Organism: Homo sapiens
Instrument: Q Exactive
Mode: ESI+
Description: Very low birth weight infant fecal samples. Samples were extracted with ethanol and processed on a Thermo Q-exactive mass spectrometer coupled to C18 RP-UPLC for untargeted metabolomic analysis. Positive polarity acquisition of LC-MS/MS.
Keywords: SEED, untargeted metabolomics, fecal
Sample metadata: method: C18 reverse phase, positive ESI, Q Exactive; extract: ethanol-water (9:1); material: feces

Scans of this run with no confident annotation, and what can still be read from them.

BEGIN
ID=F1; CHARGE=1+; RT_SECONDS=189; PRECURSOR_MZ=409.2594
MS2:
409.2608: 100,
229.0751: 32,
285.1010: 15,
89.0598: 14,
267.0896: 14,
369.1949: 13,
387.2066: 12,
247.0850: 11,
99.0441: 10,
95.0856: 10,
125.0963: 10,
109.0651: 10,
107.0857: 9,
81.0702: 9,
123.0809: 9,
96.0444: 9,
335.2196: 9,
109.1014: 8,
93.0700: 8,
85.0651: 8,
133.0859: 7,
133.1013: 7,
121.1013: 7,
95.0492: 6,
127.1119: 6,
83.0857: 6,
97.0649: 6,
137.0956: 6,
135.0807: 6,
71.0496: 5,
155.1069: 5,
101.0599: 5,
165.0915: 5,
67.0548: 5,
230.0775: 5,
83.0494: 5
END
By mass alone: 121.1013 C9H13+, 109.1014 C8H13+, 107.0857 C8H11+, 95.0856 C7H11+, 93.0700 C7H9+, 89.0598 C4H9O2+, 83.0857 C6H11+, 81.0702 C6H9+, 67.0548 C5H7+. Possible markers: 89.0598 (polyethylene glycol unit). No confident formula. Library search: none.

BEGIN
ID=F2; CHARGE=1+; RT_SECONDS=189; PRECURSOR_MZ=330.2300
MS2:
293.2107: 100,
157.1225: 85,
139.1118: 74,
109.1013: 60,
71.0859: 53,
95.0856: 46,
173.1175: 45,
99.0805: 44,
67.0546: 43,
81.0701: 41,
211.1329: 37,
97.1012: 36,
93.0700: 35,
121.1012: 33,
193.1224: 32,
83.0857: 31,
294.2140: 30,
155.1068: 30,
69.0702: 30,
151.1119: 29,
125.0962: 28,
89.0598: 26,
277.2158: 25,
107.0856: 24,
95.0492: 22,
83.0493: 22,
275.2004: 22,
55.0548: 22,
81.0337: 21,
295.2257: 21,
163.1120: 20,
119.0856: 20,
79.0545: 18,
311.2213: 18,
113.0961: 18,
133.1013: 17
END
Best ion formula, uncertain: C17H32NO5+. This ion alone may not settle the call. (p = 0.63).
Peak formulas, by exact mass: 211.1329 C12H19O3+ (loss of C5H13NO2); 173.1175 C9H17O3+ (loss of C8H15NO2); 163.1120 C11H15O+ (loss of C6H17NO4); 157.1225 C9H17O2+ (loss of C8H15NO3); 155.1068 C9H15O2+ (loss of C8H17NO3); 151.1119 C10H15O+ (loss of C7H17NO4); 139.1118 C9H15O+ (loss of C8H17NO4); 125.0962 C8H13O+; 121.1012 C9H13+; 119.0856 C9H11+; 113.0961 C7H13O+; 109.1013 C8H13+; 107.0856 C8H11+; 99.0805 C6H11O+; 97.1012 C7H13+; 95.0856 C7H11+; 95.0492 C6H7O+; 93.0700 C7H9+; 83.0857 C6H11+; 83.0493 C5H7O+; 81.0701 C6H9+; 81.0337 C5H5O+; 79.0545 C6H7+; 71.0859 C5H11+; 69.0702 C5H9+; 67.0546 C5H7+; 55.0548 C4H7+

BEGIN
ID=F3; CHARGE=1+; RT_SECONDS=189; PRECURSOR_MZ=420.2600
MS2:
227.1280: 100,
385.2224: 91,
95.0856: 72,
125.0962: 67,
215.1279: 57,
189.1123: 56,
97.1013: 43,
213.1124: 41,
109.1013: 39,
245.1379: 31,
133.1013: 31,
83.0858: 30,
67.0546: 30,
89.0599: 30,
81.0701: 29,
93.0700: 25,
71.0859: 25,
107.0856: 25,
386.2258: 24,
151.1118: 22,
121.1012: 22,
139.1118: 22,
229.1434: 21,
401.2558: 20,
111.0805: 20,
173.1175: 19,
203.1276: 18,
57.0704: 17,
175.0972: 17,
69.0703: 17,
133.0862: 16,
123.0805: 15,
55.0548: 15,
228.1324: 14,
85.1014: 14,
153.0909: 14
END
Best ion formula, uncertain: C20H38NO8+.
Peak formulas, by exact mass: 385.2224 C20H33O7+ (loss of H2O + NH3); 245.1379 C12H21O5+ (loss of C8H17NO3); 229.1434 C12H21O4+ (loss of C8H17NO4); 227.1280 C12H19O4+ (loss of C8H19NO4); 215.1279 C11H19O4+; 213.1124 C11H17O4+; 203.1276 C10H19O4+; 189.1123 C9H17O4+; 175.0972 C8H15O4+; 173.1175 C9H17O3+; 153.0909 C9H13O2+; 151.1118 C10H15O+; 139.1118 C9H15O+; 125.0962 C8H13O+; 123.0805 C8H11O+; 121.1012 C9H13+; 111.0805 C7H11O+; 109.1013 C8H13+; 107.0856 C8H11+; 97.1013 C7H13+; 95.0856 C7H11+; 93.0700 C7H9+; 89.0599 C4H9O2+; 85.1014 C6H13+; 83.0858 C6H11+; 81.0701 C6H9+; 71.0859 C5H11+; 69.0703 C5H9+; 67.0546 C5H7+; 57.0704 C4H9+; 55.0548 C4H7+

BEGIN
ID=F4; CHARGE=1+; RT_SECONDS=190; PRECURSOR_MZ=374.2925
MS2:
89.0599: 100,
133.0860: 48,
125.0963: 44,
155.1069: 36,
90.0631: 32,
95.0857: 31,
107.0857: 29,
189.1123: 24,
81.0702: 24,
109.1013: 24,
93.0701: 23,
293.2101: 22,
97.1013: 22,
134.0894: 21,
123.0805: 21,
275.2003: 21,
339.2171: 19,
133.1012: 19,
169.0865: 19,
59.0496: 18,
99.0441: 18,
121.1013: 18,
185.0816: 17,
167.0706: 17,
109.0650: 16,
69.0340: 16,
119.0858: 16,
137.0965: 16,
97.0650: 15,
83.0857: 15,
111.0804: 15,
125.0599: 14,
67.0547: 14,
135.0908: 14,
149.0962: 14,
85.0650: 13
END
Best ion formula, uncertain: C20H40NO5+. (p = 0.56).
Peak formulas, by exact mass: 293.2101 C18H29O3+ (loss of C2H11NO2); 275.2003 C18H27O2+ (loss of C2H13NO3); 189.1123 C9H17O4+ (loss of C11H23NO); 185.0816 C9H13O4+ (loss of C11H27NO); 169.0865 C9H13O3+; 167.0706 C9H11O3+; 155.1069 C9H15O2+; 149.0962 C10H13O+; 137.0965 C9H13O+; 125.0963 C8H13O+; 125.0599 C7H9O2+; 123.0805 C8H11O+; 121.1013 C9H13+; 119.0858 C9H11+; 111.0804 C7H11O+; 109.1013 C8H13+; 109.0650 C7H9O+; 107.0857 C8H11+; 99.0441 C5H7O2+; 97.1013 C7H13+; 97.0650 C6H9O+; 95.0857 C7H11+; 93.0701 C7H9+; 85.0650 C5H9O+; 83.0857 C6H11+; 81.0702 C6H9+; 69.0340 C4H5O+; 67.0547 C5H7+; 59.0496 C3H7O+

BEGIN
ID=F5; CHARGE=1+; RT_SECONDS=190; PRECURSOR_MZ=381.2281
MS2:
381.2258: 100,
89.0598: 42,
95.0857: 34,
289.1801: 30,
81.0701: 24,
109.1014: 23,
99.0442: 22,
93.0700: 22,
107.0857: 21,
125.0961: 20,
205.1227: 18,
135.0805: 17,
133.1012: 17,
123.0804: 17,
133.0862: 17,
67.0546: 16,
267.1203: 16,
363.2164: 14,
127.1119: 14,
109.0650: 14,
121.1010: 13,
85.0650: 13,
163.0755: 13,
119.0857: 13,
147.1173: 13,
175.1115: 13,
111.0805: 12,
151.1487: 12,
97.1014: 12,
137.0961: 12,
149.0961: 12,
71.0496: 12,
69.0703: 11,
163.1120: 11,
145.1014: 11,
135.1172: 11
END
A weak lead: MG 18:5;O2, C21H32O6, [M+H]+. This scan alone may not settle the call. (p = 0.73).
Peak formulas, by exact mass: 381.2258 precursor; 363.2164 C21H31O5+ (loss of H2O); 289.1801 C18H25O3+ (loss of C3H8O3); 205.1227 C13H17O2+ (loss of C8H16O4); 175.1115 C12H15O+; 163.1120 C11H15O+; 163.0755 C10H11O2+; 151.1487 C11H19+; 149.0961 C10H13O+; 147.1173 C11H15+; 145.1014 C11H13+; 137.0961 C9H13O+; 135.1172 C10H15+; 135.0805 C9H11O+; 127.1119 C8H15O+; 125.0961 C8H13O+; 123.0804 C8H11O+; 121.1010 C9H13+; 119.0857 C9H11+; 111.0805 C7H11O+; 109.1014 C8H13+; 109.0650 C7H9O+; 107.0857 C8H11+; 99.0442 C5H7O2+; 97.1014 C7H13+; 95.0857 C7H11+; 93.0700 C7H9+; 85.0650 C5H9O+; 81.0701 C6H9+; 71.0496 C4H7O+; 69.0703 C5H9+; 67.0546 C5H7+

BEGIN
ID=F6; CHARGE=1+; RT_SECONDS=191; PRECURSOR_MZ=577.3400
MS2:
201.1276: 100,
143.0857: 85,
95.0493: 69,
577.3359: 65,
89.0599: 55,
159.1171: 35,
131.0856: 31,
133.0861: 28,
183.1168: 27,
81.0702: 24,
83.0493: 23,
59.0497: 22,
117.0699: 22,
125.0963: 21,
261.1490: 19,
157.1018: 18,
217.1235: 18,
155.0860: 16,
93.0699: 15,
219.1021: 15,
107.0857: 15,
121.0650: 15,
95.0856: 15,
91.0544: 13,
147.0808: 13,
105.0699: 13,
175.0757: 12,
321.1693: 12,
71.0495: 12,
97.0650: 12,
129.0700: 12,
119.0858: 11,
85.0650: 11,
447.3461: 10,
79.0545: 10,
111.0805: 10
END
Best ion formula, uncertain: C32H49O9+. This scan alone may not settle the call. (p = 0.90).
Peak formulas, by exact mass: 577.3359 precursor; 447.3461 C28H47O4+ (loss of C4H2O5); 321.1693 C18H25O5+; 261.1490 C16H21O3+; 219.1021 C13H15O3+; 217.1235 C14H17O2+; 201.1276 C14H17O+; 183.1168 C14H15+; 175.0757 C11H11O2+; 159.1171 C12H15+; 157.1018 C12H13+; 155.0860 C12H11+; 147.0808 C10H11O+; 143.0857 C11H11+; 131.0856 C10H11+; 129.0700 C10H9+; 125.0963 C8H13O+; 121.0650 C8H9O+; 119.0858 C9H11+; 117.0699 C9H9+; 111.0805 C7H11O+; 107.0857 C8H11+; 105.0699 C8H9+; 97.0650 C6H9O+; 95.0856 C7H11+; 95.0493 C6H7O+; 93.0699 C7H9+; 91.0544 C7H7+; 85.0650 C5H9O+; 83.0493 C5H7O+; 81.0702 C6H9+; 79.0545 C6H7+; 71.0495 C4H7O+; 59.0497 C3H7O+

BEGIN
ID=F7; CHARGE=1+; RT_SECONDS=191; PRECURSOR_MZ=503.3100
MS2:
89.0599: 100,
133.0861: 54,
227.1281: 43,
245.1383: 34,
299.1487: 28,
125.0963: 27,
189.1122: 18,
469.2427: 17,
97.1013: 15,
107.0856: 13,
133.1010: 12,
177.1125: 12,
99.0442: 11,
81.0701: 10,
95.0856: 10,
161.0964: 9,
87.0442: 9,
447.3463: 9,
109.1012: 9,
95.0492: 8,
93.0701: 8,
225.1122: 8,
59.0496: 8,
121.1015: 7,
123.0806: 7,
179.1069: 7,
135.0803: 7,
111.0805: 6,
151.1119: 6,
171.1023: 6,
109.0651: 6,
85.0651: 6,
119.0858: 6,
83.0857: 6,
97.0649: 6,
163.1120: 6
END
Best ion formula, uncertain: C22H47O12+. This ion alone may not settle the call. (p = 0.60).
Peak formulas, by exact mass: 245.1383 C12H21O5+; 227.1281 C12H19O4+; 225.1122 C12H17O4+; 189.1122 C9H17O4+; 179.1069 C11H15O2+; 171.1023 C9H15O3+; 163.1120 C11H15O+; 161.0964 C11H13O+; 151.1119 C10H15O+; 135.0803 C9H11O+; 125.0963 C8H13O+; 123.0806 C8H11O+; 121.1015 C9H13+; 119.0858 C9H11+; 111.0805 C7H11O+; 109.1012 C8H13+; 109.0651 C7H9O+; 107.0856 C8H11+; 99.0442 C5H7O2+; 97.1013 C7H13+; 97.0649 C6H9O+; 95.0856 C7H11+; 95.0492 C6H7O+; 93.0701 C7H9+; 89.0599 C4H9O2+; 87.0442 C4H7O2+; 85.0651 C5H9O+; 83.0857 C6H11+; 81.0701 C6H9+; 59.0496 C3H7O+

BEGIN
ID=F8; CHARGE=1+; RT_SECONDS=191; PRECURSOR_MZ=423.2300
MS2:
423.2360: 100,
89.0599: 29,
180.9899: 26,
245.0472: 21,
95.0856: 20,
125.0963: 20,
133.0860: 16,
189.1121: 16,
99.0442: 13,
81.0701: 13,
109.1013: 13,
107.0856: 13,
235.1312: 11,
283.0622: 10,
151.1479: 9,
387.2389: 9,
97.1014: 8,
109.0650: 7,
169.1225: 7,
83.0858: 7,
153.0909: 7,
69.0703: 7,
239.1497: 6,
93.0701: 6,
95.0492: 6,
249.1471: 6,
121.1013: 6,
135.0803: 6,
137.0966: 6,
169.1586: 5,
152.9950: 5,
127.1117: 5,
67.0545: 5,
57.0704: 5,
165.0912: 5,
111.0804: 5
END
By mass alone: 151.1479 C11H19+, 137.0966 C9H13O+, 121.1013 C9H13+, 109.1013 C8H13+, 107.0856 C8H11+, 97.1014 C7H13+, 95.0856 C7H11+, 93.0701 C7H9+, 89.0599 C4H9O2+, 83.0858 C6H11+, 81.0701 C6H9+, 69.0703 C5H9+, 67.0545 C5H7+, 57.0704 C4H9+. Possible markers: 89.0599 (polyethylene glycol unit). No confident formula. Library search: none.

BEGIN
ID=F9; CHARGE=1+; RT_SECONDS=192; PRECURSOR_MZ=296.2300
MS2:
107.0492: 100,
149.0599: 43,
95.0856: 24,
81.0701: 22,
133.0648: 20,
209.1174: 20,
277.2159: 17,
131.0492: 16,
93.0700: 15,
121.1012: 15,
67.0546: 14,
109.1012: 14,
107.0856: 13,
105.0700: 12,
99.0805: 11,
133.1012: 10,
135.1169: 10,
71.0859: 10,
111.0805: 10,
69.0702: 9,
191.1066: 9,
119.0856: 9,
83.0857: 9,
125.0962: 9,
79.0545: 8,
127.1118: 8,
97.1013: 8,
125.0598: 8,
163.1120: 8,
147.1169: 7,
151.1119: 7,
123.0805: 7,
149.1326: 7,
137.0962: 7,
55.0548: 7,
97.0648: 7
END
Best ion formula, uncertain: C18H31O3+. What was isolated is the M+1 isotope of that ion. (p = 0.70)

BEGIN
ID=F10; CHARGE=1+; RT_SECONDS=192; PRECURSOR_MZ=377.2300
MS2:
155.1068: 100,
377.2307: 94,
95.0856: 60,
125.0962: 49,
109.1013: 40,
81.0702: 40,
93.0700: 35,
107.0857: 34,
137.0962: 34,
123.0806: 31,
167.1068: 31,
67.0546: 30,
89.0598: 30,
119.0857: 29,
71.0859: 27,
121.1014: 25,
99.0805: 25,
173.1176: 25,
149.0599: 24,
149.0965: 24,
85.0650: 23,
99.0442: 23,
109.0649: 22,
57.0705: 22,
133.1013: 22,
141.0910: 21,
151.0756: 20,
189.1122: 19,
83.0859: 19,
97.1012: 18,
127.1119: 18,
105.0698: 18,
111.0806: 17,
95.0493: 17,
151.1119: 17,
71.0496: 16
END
Best ion formula, uncertain: C22H33O5+. This scan alone may not settle the call. (p = 0.73).
Peak formulas, by exact mass: 377.2307 precursor; 189.1122 C9H17O4+ (loss of C13H16O); 173.1176 C9H17O3+; 167.1068 C10H15O2+; 155.1068 C9H15O2+; 151.1119 C10H15O+; 151.0756 C9H11O2+; 149.0965 C10H13O+; 149.0599 C9H9O2+; 141.0910 C8H13O2+; 137.0962 C9H13O+; 127.1119 C8H15O+; 125.0962 C8H13O+; 123.0806 C8H11O+; 121.1014 C9H13+; 119.0857 C9H11+; 111.0806 C7H11O+; 109.1013 C8H13+; 109.0649 C7H9O+; 107.0857 C8H11+; 105.0698 C8H9+; 99.0805 C6H11O+; 99.0442 C5H7O2+; 97.1012 C7H13+; 95.0856 C7H11+; 95.0493 C6H7O+; 93.0700 C7H9+; 85.0650 C5H9O+; 83.0859 C6H11+; 81.0702 C6H9+; 71.0859 C5H11+; 71.0496 C4H7O+; 67.0546 C5H7+; 57.0705 C4H9+

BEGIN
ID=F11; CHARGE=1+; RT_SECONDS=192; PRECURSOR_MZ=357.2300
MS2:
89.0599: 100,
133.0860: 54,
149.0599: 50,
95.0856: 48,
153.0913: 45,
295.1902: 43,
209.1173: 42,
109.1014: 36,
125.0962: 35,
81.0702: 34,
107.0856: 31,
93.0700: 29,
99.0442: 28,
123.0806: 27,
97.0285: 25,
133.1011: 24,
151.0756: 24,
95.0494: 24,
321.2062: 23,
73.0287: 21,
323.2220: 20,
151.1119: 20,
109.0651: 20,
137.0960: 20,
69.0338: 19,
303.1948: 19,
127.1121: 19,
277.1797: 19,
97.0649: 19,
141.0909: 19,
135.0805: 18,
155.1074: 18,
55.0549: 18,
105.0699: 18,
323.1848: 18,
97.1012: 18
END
By mass alone: 155.1074 C9H15O2+, 109.1014 C8H13+, 107.0856 C8H11+, 105.0699 C8H9+, 97.1012 C7H13+, 95.0856 C7H11+, 93.0700 C7H9+, 89.0599 C4H9O2+, 81.0702 C6H9+, 73.0287 C3H5O2+, 55.0549 C4H7+. Possible markers: 89.0599 (polyethylene glycol unit). No confident formula. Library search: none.

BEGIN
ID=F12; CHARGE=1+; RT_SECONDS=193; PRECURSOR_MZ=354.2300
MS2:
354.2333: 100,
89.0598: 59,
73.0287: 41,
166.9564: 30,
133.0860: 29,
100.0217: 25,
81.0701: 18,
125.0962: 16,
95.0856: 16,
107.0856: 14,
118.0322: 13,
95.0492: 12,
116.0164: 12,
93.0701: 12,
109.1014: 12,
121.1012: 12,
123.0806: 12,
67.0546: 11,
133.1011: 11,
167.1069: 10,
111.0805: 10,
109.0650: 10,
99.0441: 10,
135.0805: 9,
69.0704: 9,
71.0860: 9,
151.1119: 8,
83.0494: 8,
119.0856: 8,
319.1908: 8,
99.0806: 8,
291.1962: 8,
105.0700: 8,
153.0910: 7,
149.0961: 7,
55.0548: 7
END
By mass alone: 121.1012 C9H13+, 119.0856 C9H11+, 109.1014 C8H13+, 107.0856 C8H11+, 105.0700 C8H9+, 95.0856 C7H11+, 93.0701 C7H9+, 89.0598 C4H9O2+, 81.0701 C6H9+, 73.0287 C3H5O2+, 71.0860 C5H11+, 69.0704 C5H9+, 67.0546 C5H7+, 55.0548 C4H7+. Possible markers: 89.0598 (polyethylene glycol unit). No confident formula. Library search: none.

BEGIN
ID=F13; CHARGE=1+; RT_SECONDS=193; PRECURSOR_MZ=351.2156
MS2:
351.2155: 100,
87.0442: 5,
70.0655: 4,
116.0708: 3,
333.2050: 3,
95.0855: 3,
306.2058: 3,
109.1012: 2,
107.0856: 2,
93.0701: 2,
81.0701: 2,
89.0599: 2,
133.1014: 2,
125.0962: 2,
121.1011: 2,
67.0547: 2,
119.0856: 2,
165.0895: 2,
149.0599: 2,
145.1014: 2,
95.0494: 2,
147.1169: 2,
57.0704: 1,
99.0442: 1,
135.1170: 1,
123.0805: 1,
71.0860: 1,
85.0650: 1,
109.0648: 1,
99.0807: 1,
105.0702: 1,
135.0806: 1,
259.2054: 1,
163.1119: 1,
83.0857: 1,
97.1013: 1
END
Mass differences fit H2O to 333.2050. By mass alone: 147.1169 C11H15+, 145.1014 C11H13+, 135.1170 C10H15+, 121.1011 C9H13+, 119.0856 C9H11+, 116.0708 C5H10NO2+, 109.1012 C8H13+, 107.0856 C8H11+, 105.0702 C8H9+, 97.1013 C7H13+, 95.0855 C7H11+, 93.0701 C7H9+, 89.0599 C4H9O2+, 87.0442 C4H7O2+, 83.0857 C6H11+, 81.0701 C6H9+, 71.0860 C5H11+, 70.0655 C4H8N+, 67.0547 C5H7+, 57.0704 C4H9+. Possible markers: 89.0599 (polyethylene glycol unit), 70.0655 (proline immonium). No confident formula. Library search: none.

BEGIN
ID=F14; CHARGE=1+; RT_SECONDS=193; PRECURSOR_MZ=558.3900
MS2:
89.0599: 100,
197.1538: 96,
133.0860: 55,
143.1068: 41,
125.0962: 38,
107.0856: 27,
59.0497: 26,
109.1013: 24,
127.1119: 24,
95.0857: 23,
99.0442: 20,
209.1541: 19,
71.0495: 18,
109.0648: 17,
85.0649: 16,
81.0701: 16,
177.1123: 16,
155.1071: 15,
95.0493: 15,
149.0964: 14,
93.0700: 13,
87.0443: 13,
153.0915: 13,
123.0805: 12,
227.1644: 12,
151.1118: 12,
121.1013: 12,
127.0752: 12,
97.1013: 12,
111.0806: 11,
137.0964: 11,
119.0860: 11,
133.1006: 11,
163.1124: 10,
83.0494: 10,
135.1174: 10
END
By mass alone: 163.1124 C11H15O+, 135.1174 C10H15+, 121.1013 C9H13+, 119.0860 C9H11+, 109.1013 C8H13+, 107.0856 C8H11+, 97.1013 C7H13+, 95.0857 C7H11+, 93.0700 C7H9+, 89.0599 C4H9O2+, 87.0443 C4H7O2+, 81.0701 C6H9+, 59.0497 C3H7O+. Possible markers: 89.0599 (polyethylene glycol unit). Candidate ion formulas, none certain: C30H57NO6P+ (100% of fragment height). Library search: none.

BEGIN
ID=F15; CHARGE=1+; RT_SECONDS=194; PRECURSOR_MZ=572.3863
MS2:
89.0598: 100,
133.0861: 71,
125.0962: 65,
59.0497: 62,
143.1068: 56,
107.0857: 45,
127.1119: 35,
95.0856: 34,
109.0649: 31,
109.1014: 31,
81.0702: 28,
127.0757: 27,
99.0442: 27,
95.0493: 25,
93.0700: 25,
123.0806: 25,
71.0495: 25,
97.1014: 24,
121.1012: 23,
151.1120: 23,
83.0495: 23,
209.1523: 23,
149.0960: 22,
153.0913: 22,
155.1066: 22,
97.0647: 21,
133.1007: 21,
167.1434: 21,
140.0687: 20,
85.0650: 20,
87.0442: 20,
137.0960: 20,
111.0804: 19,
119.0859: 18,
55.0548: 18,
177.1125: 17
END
By mass alone: 121.1012 C9H13+, 119.0859 C9H11+, 109.1014 C8H13+, 107.0857 C8H11+, 97.1014 C7H13+, 95.0856 C7H11+, 93.0700 C7H9+, 89.0598 C4H9O2+, 87.0442 C4H7O2+, 81.0702 C6H9+, 59.0497 C3H7O+, 55.0548 C4H7+. Possible markers: 89.0598 (polyethylene glycol unit). No confident formula. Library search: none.

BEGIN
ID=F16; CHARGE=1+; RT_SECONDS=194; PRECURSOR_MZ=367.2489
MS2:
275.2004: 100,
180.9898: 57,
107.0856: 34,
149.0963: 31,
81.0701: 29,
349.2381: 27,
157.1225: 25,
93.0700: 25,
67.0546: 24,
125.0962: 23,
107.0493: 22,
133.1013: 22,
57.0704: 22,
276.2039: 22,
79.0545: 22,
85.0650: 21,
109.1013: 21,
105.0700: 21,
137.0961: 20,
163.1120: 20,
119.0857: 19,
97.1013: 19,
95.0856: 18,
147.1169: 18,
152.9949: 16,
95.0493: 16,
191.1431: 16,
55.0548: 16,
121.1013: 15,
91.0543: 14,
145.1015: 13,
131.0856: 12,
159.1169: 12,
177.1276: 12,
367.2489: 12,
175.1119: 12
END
A weak lead: MG 18:4;O, C21H34O5, [M+H]+. (p = 0.68).
Peak formulas, by exact mass: 367.2489 precursor; 349.2381 C21H33O4+ (loss of H2O); 275.2004 C18H27O2+ (loss of C3H8O3); 191.1431 C13H19O+ (loss of C8H16O4); 177.1276 C12H17O+ (loss of C9H18O4); 175.1119 C12H15O+ (loss of C9H20O4); 163.1120 C11H15O+; 159.1169 C12H15+; 157.1225 C9H17O2+; 149.0963 C10H13O+; 147.1169 C11H15+; 145.1015 C11H13+; 137.0961 C9H13O+; 131.0856 C10H11+; 125.0962 C8H13O+; 121.1013 C9H13+; 119.0857 C9H11+; 109.1013 C8H13+; 107.0856 C8H11+; 107.0493 C7H7O+; 105.0700 C8H9+; 97.1013 C7H13+; 95.0856 C7H11+; 95.0493 C6H7O+; 93.0700 C7H9+; 91.0543 C7H7+; 85.0650 C5H9O+; 81.0701 C6H9+; 79.0545 C6H7+; 67.0546 C5H7+; 57.0704 C4H9+; 55.0548 C4H7+
